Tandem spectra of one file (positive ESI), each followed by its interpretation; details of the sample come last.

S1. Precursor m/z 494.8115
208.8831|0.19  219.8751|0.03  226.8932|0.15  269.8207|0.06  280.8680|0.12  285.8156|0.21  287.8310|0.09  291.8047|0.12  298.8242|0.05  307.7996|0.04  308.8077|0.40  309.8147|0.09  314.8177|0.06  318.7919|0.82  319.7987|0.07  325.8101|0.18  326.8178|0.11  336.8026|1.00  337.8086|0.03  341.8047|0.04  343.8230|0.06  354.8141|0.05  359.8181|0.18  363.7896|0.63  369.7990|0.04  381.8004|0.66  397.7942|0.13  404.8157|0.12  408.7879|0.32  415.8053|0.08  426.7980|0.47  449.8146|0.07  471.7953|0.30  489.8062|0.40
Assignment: Likely inorganic or metal-containing ion. tR 761 s.

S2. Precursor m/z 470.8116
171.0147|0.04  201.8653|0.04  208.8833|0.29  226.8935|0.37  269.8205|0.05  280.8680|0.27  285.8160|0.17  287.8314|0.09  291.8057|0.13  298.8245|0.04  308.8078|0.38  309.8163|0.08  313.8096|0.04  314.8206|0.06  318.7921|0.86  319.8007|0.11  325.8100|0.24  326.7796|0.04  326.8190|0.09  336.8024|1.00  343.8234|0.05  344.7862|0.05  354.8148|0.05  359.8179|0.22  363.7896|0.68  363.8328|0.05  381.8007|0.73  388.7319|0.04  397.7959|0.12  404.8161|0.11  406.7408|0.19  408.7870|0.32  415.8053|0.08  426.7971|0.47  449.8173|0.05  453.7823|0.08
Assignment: Likely inorganic or metal-containing ion. tR 767 s.

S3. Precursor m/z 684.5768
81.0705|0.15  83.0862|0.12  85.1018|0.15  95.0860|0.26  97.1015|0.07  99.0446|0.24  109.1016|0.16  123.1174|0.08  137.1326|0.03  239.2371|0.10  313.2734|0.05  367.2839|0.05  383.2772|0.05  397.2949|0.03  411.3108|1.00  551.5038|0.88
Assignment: Tentative composition C40H78NO7+. tR 768 s.
Fragment ions: 551.5038: C35H67O4+ | 411.3108: C24H43O5+ | 367.2839: C22H39O4+ | 313.2734: C19H37O3+ | 239.2371: C16H31O+ | 123.1174: C9H15+ | 109.1016: C8H13+ | 99.0446: C5H7O2+ | 97.1015: C7H13+ | 95.0860: C7H11+ | 85.1018: C6H13+ | 83.0862: C6H11+ | 81.0705: C6H9+

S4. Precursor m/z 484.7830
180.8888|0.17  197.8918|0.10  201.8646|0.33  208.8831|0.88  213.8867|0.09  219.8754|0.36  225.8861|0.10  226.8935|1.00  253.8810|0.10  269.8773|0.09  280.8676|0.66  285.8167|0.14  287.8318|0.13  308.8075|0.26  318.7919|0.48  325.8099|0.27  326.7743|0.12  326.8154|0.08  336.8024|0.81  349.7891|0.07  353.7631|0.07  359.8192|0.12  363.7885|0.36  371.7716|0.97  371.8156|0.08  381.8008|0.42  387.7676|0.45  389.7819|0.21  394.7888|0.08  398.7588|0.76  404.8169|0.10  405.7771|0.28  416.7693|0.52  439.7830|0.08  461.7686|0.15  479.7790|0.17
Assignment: Likely inorganic or metal-containing ion. tR 768 s.

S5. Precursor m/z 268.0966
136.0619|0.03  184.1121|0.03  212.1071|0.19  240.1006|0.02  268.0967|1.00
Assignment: Ion formula C16H14NO3+; adduct and structure open. Class: Coumarins and derivatives. tR 763 s.
Fragment ions: 268.0967: C16H14NO3+ precursor | 212.1071: C14H14NO+ (C2O2 lost) | 184.1121: C13H14N+ (C3O3 lost)
Chance of each structure for C16H15NO4 [M+H-H2O]+: Coumarin 343, O=C(O)c1cc2cc3c4c(c2oc1=O)CCCN4CCC3 30% | other 70%

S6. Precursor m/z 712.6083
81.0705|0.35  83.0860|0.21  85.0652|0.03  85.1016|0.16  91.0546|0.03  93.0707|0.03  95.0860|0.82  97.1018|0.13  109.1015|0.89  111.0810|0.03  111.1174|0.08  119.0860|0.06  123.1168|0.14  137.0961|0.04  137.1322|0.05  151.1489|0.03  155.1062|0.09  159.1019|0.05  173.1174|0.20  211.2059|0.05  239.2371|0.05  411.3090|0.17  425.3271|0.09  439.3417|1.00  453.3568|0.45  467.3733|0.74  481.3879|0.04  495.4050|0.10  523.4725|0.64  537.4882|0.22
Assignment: Tentative composition C42H82NO7+. tR 763 s.
Fragment ions: 537.4882: C34H65O4+ | 523.4725: C33H63O4+ | 495.4050: C30H55O5+ | 467.3733: C28H51O5+ | 439.3417: C26H47O5+ | 425.3271: C25H45O5+ | 239.2371: C16H31O+ | 211.2059: C14H27O+ | 173.1174: C9H17O3+ | 159.1019: C8H15O3+ | 155.1062: C9H15O2+ | 137.1322: C10H17+ | 137.0961: C9H13O+ | 123.1168: C9H15+ | 119.0860: C9H11+ | 111.1174: C8H15+ | 109.1015: C8H13+ | 97.1018: C7H13+ | 95.0860: C7H11+ | 85.1016: C6H13+ | 83.0860: C6H11+ | 81.0705: C6H9+

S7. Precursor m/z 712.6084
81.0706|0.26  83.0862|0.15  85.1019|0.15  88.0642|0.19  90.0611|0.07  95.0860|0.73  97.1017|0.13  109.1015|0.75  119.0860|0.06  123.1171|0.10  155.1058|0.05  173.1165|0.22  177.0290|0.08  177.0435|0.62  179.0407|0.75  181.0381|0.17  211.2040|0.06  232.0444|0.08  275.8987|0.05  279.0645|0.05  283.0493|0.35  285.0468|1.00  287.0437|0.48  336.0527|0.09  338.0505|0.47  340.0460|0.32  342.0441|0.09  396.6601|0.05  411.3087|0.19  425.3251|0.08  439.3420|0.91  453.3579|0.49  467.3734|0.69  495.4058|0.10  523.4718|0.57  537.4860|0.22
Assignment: Tentative composition C42H82NO7+. tR 769 s.
Fragment ions: 523.4718: C33H63O4+ | 495.4058: C30H55O5+ | 467.3734: C28H51O5+ | 453.3579: C27H49O5+ | 439.3420: C26H47O5+ | 181.0381: C8H7NO4+• | 123.1171: C9H15+ | 119.0860: C9H11+ | 109.1015: C8H13+ | 97.1017: C7H13+ | 95.0860: C7H11+ | 85.1019: C6H13+ | 83.0862: C6H11+ | 81.0706: C6H9+

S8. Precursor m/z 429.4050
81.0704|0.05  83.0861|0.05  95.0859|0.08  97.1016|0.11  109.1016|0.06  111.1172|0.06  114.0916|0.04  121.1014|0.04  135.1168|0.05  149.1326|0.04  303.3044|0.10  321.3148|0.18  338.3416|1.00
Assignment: Tentative composition C25H53N2O3+. tR 765 s.
Fragment ions: 338.3416: C22H44NO+ (C3H9NO2 lost) | 303.3044: C22H39+ | 135.1168: C10H15+ | 121.1014: C9H13+ | 111.1172: C8H15+ | 109.1016: C8H13+ | 97.1016: C7H13+ | 95.0859: C7H11+ | 83.0861: C6H11+ | 81.0704: C6H9+

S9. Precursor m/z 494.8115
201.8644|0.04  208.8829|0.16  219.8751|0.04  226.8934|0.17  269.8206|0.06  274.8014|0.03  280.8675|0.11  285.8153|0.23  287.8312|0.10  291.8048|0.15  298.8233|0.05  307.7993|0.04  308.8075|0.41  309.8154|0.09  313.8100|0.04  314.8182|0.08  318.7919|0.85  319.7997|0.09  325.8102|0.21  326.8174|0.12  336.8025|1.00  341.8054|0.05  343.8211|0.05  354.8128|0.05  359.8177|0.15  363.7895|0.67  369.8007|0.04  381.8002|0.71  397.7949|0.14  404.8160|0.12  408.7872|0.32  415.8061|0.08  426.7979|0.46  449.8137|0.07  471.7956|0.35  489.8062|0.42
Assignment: Likely inorganic or metal-containing ion. tR 767 s.

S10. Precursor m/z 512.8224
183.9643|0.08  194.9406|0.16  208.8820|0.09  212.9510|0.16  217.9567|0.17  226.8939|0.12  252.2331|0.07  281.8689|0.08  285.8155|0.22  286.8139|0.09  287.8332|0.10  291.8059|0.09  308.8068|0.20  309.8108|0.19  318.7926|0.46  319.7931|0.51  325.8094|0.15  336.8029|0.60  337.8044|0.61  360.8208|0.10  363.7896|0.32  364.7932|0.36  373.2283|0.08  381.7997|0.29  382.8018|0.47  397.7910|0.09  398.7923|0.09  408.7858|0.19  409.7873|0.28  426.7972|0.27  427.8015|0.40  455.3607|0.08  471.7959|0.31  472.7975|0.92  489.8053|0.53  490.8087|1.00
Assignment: Likely inorganic or metal-containing ion. tR 766 s.

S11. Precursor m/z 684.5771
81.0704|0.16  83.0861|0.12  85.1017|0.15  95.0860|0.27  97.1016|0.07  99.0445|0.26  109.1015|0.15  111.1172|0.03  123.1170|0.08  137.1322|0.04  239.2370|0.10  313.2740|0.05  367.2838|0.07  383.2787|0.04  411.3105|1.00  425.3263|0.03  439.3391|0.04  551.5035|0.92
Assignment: Tentative composition C40H78NO7+. tR 762 s.
Fragment ions: 551.5035: C35H67O4+ | 411.3105: C24H43O5+ | 313.2740: C19H37O3+ | 239.2370: C16H31O+ | 123.1170: C9H15+ | 109.1015: C8H13+ | 99.0445: C5H7O2+ | 97.1016: C7H13+ | 95.0860: C7H11+ | 85.1017: C6H13+ | 83.0861: C6H11+ | 81.0704: C6H9+

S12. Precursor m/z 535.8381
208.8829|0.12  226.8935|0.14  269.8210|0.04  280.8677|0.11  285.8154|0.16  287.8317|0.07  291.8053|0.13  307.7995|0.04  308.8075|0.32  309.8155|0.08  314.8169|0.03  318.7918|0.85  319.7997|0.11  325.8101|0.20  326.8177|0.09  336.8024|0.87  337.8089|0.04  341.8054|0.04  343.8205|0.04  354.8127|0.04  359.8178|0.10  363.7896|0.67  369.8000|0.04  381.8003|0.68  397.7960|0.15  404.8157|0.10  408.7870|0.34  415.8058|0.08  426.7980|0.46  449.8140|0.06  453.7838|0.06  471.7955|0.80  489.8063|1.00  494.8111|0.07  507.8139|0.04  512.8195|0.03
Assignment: Likely inorganic or metal-containing ion. tR 764 s.

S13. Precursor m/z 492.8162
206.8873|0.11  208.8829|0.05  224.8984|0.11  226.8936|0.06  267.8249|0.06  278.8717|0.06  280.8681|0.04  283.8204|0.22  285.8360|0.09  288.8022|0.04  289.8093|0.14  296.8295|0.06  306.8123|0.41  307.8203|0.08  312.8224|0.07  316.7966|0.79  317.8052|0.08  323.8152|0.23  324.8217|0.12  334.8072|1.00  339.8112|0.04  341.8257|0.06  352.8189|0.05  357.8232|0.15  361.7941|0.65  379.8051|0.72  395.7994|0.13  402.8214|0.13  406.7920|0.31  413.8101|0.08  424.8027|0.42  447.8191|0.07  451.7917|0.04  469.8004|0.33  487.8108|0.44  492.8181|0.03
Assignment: Likely inorganic or metal-containing ion. tR 768 s.

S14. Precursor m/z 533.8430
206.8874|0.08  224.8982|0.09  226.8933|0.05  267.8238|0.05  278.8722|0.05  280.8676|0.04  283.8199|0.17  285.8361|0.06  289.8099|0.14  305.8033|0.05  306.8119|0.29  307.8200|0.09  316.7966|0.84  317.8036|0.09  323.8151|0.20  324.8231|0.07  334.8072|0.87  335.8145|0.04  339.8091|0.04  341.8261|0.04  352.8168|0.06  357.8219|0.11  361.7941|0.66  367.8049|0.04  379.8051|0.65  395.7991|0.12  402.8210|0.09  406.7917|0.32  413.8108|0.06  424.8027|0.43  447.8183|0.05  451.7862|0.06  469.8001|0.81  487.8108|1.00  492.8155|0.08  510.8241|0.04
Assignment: Likely inorganic or metal-containing ion. tR 766 s.

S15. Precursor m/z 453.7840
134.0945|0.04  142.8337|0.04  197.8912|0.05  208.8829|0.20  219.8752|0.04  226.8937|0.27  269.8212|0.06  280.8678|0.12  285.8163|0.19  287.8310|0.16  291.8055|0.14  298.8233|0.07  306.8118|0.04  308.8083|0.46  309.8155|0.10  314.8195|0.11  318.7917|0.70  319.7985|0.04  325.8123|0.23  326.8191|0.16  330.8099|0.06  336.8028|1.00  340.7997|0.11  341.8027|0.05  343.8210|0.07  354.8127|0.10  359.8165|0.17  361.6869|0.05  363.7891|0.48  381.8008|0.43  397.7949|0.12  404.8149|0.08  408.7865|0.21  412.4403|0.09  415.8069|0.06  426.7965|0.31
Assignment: Likely inorganic or metal-containing ion. tR 767 s.

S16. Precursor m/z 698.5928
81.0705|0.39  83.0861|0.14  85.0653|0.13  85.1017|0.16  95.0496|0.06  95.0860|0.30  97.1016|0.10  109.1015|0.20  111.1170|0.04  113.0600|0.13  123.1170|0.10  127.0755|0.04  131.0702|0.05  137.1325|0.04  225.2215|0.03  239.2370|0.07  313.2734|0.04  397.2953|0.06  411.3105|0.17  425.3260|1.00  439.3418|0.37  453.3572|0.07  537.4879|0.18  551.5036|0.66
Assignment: C41H80NO7+; most likely C41H76O7 as [M+NH4]+. No structure assigned. Class: Glycerolipids. tR 765 s.
Fragment ions: 551.5036: C35H67O4+ | 537.4879: C34H65O4+ | 453.3572: C27H49O5+ | 439.3418: C26H47O5+ | 425.3260: C25H45O5+ | 411.3105: C24H43O5+ | 397.2953: C23H41O5+ | 313.2734: C19H37O3+ | 239.2370: C16H31O+ | 137.1325: C10H17+ | 131.0702: C6H11O3+ | 123.1170: C9H15+ | 113.0600: C6H9O2+ | 109.1015: C8H13+ | 97.1016: C7H13+ | 95.0860: C7H11+ | 95.0496: C6H7O+ | 85.1017: C6H13+ | 85.0653: C5H9O+ | 83.0861: C6H11+ | 81.0705: C6H9+

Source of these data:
Instrument: Q Exactive
Study design: Functional metabolomics of solid-phase extracted (PPL) dissolved organic matter from California Current Ecosystem seawater. Native spray mass spectrometry with iron addition is used to detect metal-binding compounds such as siderophores.
Preparation in this study: PPL solid-phase extracts of seawater, native spray infusion with iron addition, Q Exactive mass spectrometer.
Method: native spray with iron addition, Q Exactive
Run type: pooled QC
Study: CCE 2017 Functional Metabolomics (Native Spray - Iron Addition)
